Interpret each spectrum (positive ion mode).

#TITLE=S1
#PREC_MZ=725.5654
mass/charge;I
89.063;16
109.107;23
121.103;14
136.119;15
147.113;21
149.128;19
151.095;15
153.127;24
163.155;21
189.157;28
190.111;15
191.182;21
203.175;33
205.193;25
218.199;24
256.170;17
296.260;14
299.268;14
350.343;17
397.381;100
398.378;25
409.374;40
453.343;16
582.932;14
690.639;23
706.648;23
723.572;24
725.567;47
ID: Ion formula probably C46H77O6+. This ion alone may not settle the call. Some main peaks are unassigned, so the spectrum may be mixed. Retention time: 17.9 min.

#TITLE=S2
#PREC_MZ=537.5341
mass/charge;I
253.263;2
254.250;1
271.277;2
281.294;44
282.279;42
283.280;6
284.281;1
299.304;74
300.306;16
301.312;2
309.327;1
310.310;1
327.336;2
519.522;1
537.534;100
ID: [M+H]+ of C34H68N2O2; a weak lead is N-[2-(hexadecanoylamino)ethyl]hexadecanamide, CCCCCCCCCCCCCCCC(=O)NCCNC(=O)CCCCCCCCCCCCCCC or something close to it. Class: Fatty Acyls. Retention time: 17.9 min.
Peak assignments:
  m/z 537.534 precursor
  m/z 299.304 C18H39N2O+
  m/z 282.279 C18H36NO+
  m/z 281.294 C18H37N2+
Possible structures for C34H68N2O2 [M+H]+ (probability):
  N-[2-(hexadecanoylamino)ethyl]hexadecanamide, CCCCCCCCCCCCCCCC(=O)NCCNC(=O)CCCCCCCCCCCCCCC: 0.66
  not listed: 0.34

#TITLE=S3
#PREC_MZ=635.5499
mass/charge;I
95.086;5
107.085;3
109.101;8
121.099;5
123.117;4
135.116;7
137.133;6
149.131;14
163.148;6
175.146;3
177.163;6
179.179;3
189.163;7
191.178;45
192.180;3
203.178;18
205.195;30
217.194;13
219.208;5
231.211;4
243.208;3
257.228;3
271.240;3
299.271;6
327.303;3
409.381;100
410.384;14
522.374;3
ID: Formula candidates: C42H71N2O2+ (100% of fragment height). Low-mass fragments fit 137.133 C10H17+, 95.086 C7H11+. Retention time: 18.0 min.

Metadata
Species: Euphorbia segetalis
Acquired on: Maxis II q-TOF
Preparation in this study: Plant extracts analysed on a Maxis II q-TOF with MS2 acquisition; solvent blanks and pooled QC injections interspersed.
Material: stem
Dataset: Various plant parts
Accession: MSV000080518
